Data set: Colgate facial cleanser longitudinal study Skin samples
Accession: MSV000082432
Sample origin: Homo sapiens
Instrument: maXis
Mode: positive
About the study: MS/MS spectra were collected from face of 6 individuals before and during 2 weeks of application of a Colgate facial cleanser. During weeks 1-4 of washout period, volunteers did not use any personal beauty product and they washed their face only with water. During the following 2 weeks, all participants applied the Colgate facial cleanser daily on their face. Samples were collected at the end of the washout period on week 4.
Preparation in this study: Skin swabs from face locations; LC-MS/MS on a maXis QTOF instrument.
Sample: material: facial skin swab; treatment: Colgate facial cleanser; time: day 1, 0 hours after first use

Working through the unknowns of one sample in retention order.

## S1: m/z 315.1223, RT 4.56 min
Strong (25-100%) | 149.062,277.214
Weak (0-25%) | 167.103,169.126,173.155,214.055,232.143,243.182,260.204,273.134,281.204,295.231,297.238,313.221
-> Best ion formula, uncertain: C18H19O5+. A better scan would help confirm this. Some main peaks are unassigned, so the spectrum may be mixed.

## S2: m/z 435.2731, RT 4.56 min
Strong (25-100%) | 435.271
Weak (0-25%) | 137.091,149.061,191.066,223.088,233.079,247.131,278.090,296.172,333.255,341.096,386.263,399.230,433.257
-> Best ion formula, uncertain: C25H39O6+. A better scan would help confirm this.

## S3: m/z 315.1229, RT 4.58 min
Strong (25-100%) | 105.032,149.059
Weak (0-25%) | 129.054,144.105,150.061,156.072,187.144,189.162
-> Best ion formula, uncertain: C18H19O5+. A better scan would help confirm this. (p = 0.83).
Structure candidates for C18H18O5 [M+H]+, most likely first: Diethylene glycol dibenzoate, O=C(OCCOCCOC(=O)c1ccccc1)c1ccccc1 (0.13); not listed (0.87)
Assigned peaks: 149.059 = C9H9O2+ loss of C9H10O3; 129.054 = C6H9O3+ loss of C12H10O2

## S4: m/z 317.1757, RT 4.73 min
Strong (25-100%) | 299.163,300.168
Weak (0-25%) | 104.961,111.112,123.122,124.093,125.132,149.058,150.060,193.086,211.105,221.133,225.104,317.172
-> Best ion formula, uncertain: C19H25O4+. A better scan would help confirm this. (p = 0.79).
Assigned peaks: 317.172 = C19H25O4+ precursor; 299.163 = C19H23O3+ loss of H2O; 221.133 = C17H17+ loss of C2H8O4; 193.086 = C11H13O3+ loss of C8H12O; 149.058 = C9H9O2+ loss of C10H16O2; 125.132 = C9H17+ loss of C10H8O4

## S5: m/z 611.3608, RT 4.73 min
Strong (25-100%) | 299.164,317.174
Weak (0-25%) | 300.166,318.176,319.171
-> Best ion formula, uncertain: C28H60NaO8S2+.

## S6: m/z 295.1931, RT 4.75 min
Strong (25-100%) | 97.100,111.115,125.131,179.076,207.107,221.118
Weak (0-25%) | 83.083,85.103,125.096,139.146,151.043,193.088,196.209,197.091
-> Best ion formula, uncertain: C14H31O4S+. A better scan would help confirm this. Some main peaks are unassigned, so the spectrum may be mixed.

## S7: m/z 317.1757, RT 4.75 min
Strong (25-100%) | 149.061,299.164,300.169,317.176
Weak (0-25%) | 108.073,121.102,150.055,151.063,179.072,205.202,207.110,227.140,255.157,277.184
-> The ion is C19H25O4+. A better scan would help confirm this. (p = 0.93).
Structure candidates for C19H24O4 [M+H]+, most likely first: C=C(C)C1CC(C)=CC1c1c(O)cc(CCC)c(C(=O)O)c1O (0.21); not listed (0.79)
Assigned peaks: 317.176 = C19H25O4+ precursor; 299.164 = C19H23O3+ loss of H2O; 149.061 = C9H9O2+ loss of C10H16O2; 121.102 = C9H13+ loss of C10H12O4

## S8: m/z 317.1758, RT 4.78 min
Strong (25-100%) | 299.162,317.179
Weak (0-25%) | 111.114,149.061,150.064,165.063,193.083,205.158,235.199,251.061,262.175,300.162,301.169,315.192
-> Ranked ion formulas (unconfirmed): C19H25O4+ (28% of fragment height).

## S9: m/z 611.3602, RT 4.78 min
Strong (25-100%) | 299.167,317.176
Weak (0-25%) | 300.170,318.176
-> Best ion formula, uncertain: C28H60NaO8S2+. (p = 0.67)

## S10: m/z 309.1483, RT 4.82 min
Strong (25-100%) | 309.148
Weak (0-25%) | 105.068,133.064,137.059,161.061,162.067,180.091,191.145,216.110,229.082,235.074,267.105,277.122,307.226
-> Best ion formula, uncertain: C20H21O3+.

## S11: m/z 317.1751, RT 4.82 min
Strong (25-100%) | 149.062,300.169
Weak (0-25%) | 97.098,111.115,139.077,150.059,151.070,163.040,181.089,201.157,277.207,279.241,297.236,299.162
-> Best ion formula, uncertain: C19H25O4+. A better scan would help confirm this. Some main peaks are unassigned, so the spectrum may be mixed.

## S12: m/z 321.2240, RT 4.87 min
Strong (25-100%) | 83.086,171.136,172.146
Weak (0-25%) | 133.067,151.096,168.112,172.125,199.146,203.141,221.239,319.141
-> The ion is C16H33O6+. A better scan would help confirm this. Some main peaks are unassigned, so the spectrum may be mixed.

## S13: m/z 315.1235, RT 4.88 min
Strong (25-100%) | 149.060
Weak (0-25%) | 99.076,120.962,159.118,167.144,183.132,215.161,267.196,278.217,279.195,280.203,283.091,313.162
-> [M+H]+ of C18H18O5, probably Diethylene glycol dibenzoate, O=C(OCCOCCOC(=O)c1ccccc1)c1ccccc1. A better scan would help confirm this. (p = 0.76).
Structure candidates for C18H18O5 [M+H]+, most likely first: Diethylene glycol dibenzoate, O=C(OCCOCCOC(=O)c1ccccc1)c1ccccc1 (0.76); not listed (0.24)
Assigned peaks: 159.118 = C12H15+ loss of C6H4O5; 149.060 = C9H9O2+ loss of C9H10O3

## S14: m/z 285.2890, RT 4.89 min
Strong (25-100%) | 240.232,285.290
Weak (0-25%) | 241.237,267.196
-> Best ion formula, uncertain: C17H37N2O+. (p = 0.65).
Structure candidates for C17H36N2O [M+H]+, most likely first: N-[3-(Dimethylamino)propyl]dodecanamide, CCCCCCCCCCCC(=O)NCCCN(C)C (0.17); N-[2-(dimethylamino)ethyl]tridecanamide, CCCCCCCCCCCCC(=O)NCCN(C)C (0.10); N-[3-(ethylamino)propyl]dodecanamide, CCCCCCCCCCCC(=O)NCCCNCC (0.03); not listed (0.70)
Assigned peaks: 285.290 = C17H37N2O+ precursor; 240.232 = C15H30NO+ loss of C2H7N

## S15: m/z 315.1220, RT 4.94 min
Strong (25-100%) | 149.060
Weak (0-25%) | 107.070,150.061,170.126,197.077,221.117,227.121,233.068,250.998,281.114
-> Best ion formula, uncertain: C18H19O5+. (p = 0.86).
Assigned peaks: 149.060 = C9H9O2+ loss of C9H10O3; 107.070 = C4H11O3+

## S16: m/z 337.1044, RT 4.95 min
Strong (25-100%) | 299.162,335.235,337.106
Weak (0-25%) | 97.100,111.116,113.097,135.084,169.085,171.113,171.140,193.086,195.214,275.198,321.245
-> Best ion formula, uncertain: C18H18NaO5+. Another ion of the same compound would help confirm this.

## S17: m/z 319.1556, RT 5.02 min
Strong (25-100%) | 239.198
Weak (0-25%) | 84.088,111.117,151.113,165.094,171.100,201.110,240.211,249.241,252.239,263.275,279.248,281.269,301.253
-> Precursor loses SO3 to 239.198. Fragments with one fitting formula: 111.117 C8H15+.

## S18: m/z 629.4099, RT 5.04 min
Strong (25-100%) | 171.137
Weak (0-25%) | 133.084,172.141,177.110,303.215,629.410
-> Best ion formula, uncertain: C30H61O13+. A better scan would help confirm this. (p = 0.81).
Assigned peaks: 629.410 = C30H61O13+ precursor; 303.215 = C16H31O5+; 171.137 = C10H19O2+

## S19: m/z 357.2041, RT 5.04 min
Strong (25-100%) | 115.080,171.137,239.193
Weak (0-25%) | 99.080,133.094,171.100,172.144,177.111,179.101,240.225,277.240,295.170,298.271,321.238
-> Best ion formula, uncertain: C20H30NaO4+. Another ion of the same compound would help confirm this.

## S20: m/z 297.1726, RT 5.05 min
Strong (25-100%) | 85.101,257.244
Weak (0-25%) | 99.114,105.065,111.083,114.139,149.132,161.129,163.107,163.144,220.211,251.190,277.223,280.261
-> Fragments with one fitting formula: 149.132 C11H17+, 85.101 C6H13+.

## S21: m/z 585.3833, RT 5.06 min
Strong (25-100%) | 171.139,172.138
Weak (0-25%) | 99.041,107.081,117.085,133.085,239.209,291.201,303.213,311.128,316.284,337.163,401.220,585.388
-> Best ion formula, uncertain: C28H57O12+. A better scan would help confirm this. (p = 0.82).
Structure candidates for C28H56O12 [M+H]+, most likely first: CCCCCCCC(=O)OCCOCCOCCOCCOCCOCCOCCOCCOCCOCCO (0.07); CCCCC(CC)C(=O)OCCOCCOCCOCCOCCOCCOCCOCCOCCOCCO (0.04); not listed (0.89)
Assigned peaks: 585.388 = C28H57O12+ precursor; 171.139 = C10H19O2+; 133.085 = C6H13O3+

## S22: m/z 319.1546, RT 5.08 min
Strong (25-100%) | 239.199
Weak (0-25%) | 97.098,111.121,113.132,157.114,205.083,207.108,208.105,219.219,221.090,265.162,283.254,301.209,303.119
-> Precursor loses SO3 to 239.199. Fragments with one fitting formula: 113.132 C8H17+.

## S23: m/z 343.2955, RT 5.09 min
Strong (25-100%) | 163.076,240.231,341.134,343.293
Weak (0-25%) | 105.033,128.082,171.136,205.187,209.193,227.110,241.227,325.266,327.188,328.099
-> Best ion formula, uncertain: C19H39N2O3+. A better scan would help confirm this. (p = 0.88).
Assigned peaks: 343.293 = C19H39N2O3+ precursor; 241.227 = C14H29N2O+ loss of C5H10O2; 240.231 = C15H30NO+ loss of C4H9NO2; 163.076 = C10H11O2+ loss of C9H28N2O; 105.033 = C7H5O+

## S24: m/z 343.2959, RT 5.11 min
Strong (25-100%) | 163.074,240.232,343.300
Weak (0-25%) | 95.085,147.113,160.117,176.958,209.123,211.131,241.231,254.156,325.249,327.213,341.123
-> Best ion formula, uncertain: C19H39N2O3+. A better scan would help confirm this. (p = 0.88).
Assigned peaks: 240.232 = C15H30NO+ loss of C4H9NO2; 147.113 = C6H15N2O2+ loss of C13H24O; 95.085 = C7H11+

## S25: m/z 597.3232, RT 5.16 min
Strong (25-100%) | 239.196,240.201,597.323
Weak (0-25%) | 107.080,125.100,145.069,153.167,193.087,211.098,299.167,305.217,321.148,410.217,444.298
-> Ion C29H50NaO11+, likely [M+Na]+ of C29H50O11; structure open. Another ion of the same compound would help confirm this. (p = 0.89).
Assigned peaks: 597.323 = C29H50NaO11+ precursor; 239.196 = C13H28NaO2+; 211.098 = C11H15O4+; 193.087 = C11H13O3+

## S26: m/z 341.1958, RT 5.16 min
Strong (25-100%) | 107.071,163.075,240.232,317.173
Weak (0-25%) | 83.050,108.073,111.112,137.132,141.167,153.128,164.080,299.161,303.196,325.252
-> Best ion formula, uncertain: C15H33O6S+. A better scan would help confirm this. Some main peaks are unassigned, so the spectrum may be mixed.

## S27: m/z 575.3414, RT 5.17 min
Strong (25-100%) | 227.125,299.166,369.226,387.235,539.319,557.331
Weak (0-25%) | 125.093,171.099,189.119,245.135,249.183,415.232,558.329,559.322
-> The ion is C29H51O11+. A better scan would help confirm this. (p = 0.96).
Assigned peaks: 557.331 = C29H49O10+ loss of H2O; 539.319 = C29H47O9+ loss of 2 H2O; 415.232 = C21H35O8+ loss of C8H16O3; 387.235 = C20H35O7+ loss of C9H16O4; 369.226 = C20H33O6+; 299.166 = C19H23O3+; 249.183 = C16H25O2+

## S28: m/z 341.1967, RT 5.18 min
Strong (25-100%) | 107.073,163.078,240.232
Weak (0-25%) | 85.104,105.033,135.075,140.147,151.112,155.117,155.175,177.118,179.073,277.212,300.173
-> The ion is C15H33O6S+. A better scan would help confirm this. Some main peaks are unassigned, so the spectrum may be mixed.

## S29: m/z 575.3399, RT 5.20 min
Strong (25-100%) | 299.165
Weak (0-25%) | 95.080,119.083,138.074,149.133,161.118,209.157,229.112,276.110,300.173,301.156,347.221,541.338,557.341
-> The ion is C29H51O11+. Likely class: Glycerolipids. A better scan would help confirm this. (p = 0.94).
Assigned peaks: 299.165 = C19H23O3+; 149.133 = C11H17+
